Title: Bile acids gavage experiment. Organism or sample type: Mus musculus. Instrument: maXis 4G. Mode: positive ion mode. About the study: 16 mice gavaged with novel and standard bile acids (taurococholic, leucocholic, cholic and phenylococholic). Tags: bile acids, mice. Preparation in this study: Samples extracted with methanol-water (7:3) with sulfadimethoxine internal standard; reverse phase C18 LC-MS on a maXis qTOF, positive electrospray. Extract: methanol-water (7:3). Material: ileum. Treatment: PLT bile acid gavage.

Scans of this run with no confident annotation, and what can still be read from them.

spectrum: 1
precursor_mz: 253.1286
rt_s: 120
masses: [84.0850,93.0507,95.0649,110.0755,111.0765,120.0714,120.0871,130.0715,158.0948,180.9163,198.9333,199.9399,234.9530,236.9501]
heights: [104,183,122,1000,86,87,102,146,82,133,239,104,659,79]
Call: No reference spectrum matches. No confident formula.

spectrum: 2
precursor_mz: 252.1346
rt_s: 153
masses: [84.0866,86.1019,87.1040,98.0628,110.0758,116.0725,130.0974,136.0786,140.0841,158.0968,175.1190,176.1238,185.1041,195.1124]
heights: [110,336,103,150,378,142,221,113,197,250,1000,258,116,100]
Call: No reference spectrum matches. No confident formula. Low-mass fragments fit 158.0968 C11H12N+, 130.0974 C5H12N3O+.

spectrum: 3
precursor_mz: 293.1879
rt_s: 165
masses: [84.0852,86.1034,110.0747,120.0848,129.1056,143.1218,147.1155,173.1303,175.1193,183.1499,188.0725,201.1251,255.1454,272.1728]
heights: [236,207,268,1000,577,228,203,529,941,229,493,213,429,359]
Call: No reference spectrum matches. No confident formula.

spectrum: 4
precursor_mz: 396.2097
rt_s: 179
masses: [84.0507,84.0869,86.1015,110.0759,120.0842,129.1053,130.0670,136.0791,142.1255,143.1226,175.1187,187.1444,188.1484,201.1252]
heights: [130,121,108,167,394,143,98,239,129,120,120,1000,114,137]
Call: Ion formula probably C19H30N3O6+. Much of the strong signal is not assigned to this ion.

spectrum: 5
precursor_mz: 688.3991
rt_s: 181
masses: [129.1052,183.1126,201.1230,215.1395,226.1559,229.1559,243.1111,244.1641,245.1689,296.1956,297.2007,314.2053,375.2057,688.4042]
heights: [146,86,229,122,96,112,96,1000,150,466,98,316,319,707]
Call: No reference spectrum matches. No confident formula.

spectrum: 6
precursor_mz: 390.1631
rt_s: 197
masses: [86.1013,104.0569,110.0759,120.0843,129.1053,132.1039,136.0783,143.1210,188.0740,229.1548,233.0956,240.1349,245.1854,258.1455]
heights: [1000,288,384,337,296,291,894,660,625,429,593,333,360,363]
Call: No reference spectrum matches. No confident formula.

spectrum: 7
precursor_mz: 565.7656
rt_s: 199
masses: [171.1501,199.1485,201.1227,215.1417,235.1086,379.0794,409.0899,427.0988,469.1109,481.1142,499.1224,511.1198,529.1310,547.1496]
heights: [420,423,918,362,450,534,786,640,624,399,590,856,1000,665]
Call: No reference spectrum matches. No confident formula. Low-mass fragments fit 171.1501 C9H19N2O+.

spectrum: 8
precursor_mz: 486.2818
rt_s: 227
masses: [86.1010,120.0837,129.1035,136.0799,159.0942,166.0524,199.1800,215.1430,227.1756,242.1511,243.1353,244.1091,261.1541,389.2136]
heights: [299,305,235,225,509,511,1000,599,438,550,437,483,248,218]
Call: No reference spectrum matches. No confident formula. Low-mass fragments fit 129.1035 C6H13N2O+.

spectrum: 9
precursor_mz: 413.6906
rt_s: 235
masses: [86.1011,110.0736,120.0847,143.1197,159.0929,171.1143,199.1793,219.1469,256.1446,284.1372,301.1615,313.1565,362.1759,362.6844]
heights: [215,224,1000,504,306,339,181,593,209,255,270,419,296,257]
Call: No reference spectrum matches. No confident formula. Low-mass fragments fit 159.0929 C10H11N2+.

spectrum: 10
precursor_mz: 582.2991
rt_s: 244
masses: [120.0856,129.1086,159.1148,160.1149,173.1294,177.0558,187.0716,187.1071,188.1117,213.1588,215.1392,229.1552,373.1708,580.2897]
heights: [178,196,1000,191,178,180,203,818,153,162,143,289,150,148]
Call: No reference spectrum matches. No confident formula. Low-mass fragments fit 173.1294 C8H17N2O2+.

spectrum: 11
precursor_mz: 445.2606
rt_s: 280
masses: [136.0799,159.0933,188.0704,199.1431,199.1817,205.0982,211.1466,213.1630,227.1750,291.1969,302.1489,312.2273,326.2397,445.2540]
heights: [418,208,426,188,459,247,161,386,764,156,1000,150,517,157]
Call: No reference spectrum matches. No confident formula.

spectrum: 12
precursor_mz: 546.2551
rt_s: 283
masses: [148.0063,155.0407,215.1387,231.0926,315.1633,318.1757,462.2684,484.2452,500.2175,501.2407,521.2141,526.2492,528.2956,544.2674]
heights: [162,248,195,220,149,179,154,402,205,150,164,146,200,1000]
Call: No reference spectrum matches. No confident formula. Precursor loses CH3NO to 501.2407, C2H6O to 500.2175.

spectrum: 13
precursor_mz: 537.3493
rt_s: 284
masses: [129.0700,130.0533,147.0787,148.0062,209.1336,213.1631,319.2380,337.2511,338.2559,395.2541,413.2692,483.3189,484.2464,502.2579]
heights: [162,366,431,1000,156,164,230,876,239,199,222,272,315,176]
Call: Composition C29H49N2O7+; not identified further.

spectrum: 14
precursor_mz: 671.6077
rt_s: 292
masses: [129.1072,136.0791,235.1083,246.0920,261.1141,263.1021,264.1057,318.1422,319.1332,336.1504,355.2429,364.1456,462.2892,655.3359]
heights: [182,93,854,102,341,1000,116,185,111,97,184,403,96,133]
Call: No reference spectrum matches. No confident formula.

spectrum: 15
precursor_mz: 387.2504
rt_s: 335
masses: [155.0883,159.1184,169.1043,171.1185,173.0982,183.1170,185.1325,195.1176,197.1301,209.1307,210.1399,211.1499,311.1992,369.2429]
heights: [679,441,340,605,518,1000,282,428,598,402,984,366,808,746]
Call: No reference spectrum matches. No confident formula. Precursor loses H2O to 369.2429.

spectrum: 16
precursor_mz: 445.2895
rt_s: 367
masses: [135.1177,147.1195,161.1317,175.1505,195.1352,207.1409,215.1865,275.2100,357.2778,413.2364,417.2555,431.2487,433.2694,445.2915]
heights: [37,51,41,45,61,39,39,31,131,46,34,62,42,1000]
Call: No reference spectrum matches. No confident formula. Low-mass fragments fit 135.1177 C10H15+.

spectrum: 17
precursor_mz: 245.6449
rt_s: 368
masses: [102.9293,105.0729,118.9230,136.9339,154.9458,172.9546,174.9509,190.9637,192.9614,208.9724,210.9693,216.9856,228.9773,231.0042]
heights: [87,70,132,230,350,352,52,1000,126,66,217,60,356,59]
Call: Reads as inorganic or metal-containing ion. Confidence 0.65.

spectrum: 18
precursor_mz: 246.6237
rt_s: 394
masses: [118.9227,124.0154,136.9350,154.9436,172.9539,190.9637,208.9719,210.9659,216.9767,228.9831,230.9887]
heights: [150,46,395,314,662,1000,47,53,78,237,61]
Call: Reads as inorganic or metal-containing ion. Confidence 0.80.

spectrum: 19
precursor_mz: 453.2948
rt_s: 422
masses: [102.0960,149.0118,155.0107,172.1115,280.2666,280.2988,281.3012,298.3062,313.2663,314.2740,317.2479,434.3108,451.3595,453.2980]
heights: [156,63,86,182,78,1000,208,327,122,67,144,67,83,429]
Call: Ion formula probably C27H42NaO4+. Another ion of the same compound would help confirm this.

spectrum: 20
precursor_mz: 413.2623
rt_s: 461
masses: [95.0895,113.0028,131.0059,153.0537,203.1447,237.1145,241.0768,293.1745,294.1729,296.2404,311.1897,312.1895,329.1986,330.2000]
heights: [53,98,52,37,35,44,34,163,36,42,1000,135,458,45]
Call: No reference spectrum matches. Ranked ion formulas (unconfirmed): C21H37N2O6+ (score 0.11, explains 46%).

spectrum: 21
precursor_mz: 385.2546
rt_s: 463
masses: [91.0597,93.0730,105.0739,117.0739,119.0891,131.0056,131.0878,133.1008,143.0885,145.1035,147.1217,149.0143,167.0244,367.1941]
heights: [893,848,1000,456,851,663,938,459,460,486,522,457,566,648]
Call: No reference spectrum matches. No confident formula.

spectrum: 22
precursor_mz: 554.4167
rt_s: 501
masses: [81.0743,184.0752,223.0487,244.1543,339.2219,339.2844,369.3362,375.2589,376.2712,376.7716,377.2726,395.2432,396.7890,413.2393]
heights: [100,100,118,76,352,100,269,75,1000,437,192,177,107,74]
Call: Ion formula probably C35H56NO4+. Much of the strong signal is not assigned to this ion.

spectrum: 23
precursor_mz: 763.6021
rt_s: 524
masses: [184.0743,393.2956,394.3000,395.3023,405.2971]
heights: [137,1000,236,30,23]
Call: Ion formula probably C42H85NO8P+. What was isolated is the M+1 isotope of that ion.

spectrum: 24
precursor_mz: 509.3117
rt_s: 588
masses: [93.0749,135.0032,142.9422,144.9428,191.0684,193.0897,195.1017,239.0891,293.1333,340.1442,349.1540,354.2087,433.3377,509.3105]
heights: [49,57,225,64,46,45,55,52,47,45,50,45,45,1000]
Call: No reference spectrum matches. No confident formula.
